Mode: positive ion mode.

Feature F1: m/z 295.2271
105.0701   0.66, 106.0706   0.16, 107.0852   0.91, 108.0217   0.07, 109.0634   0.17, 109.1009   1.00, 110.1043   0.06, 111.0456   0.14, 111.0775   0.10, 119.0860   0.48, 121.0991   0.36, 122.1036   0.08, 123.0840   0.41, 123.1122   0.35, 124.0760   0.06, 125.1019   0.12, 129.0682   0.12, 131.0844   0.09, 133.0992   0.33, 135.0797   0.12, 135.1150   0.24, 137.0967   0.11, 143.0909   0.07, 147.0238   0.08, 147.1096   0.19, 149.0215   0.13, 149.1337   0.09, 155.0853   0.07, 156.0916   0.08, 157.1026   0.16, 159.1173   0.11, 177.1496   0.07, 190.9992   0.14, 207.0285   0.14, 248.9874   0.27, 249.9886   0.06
C18H31O3+; most likely C18H30O3 as [M+H]+. No structure assigned. Retention time: 2077 s.

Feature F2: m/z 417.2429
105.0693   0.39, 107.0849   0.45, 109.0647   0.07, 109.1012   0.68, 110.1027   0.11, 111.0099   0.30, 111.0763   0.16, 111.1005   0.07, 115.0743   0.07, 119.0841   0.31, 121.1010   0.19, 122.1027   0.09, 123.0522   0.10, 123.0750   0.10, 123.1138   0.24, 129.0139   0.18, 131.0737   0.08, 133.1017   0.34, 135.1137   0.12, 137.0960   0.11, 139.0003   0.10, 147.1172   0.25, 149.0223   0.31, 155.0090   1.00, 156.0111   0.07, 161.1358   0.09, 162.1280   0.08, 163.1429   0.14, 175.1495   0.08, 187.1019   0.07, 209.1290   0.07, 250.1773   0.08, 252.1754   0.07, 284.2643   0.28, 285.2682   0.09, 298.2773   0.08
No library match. No formula scored well. By mass alone: 162.1280 C11H16N+, 147.1172 C11H15+, 137.0960 C9H13O+, 133.1017 C10H13+, 121.1010 C9H13+, 109.1012 C8H13+, 109.0647 C7H9O+. Retention time: 2081 s.

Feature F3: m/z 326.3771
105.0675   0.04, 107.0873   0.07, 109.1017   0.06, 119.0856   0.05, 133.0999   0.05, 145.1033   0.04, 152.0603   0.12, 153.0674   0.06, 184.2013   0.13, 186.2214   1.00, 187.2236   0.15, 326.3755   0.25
Tentatively Didecyl-dimethylammonium, CCCCCCCCCC[N+](C)(C)CCCCCCCCCC or a related isomer (C22H48N, [M]+). Class: Organonitrogen compounds. A better scan would help confirm this. Retention time: 2079 s.
Ranked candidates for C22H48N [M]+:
  Didecyl-dimethylammonium, CCCCCCCCCC[N+](C)(C)CCCCCCCCCC (0.53)
  none of these (0.47)
Peaks:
  186.2214 = C12H28N+
  326.3755 = precursor

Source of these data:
Listed for the study as a whole: rat, mouse
Instrument: 6530 QTOF/MS
Preparation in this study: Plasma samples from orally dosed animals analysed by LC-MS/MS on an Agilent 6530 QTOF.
Time: 2 h
Material: plasma
Project: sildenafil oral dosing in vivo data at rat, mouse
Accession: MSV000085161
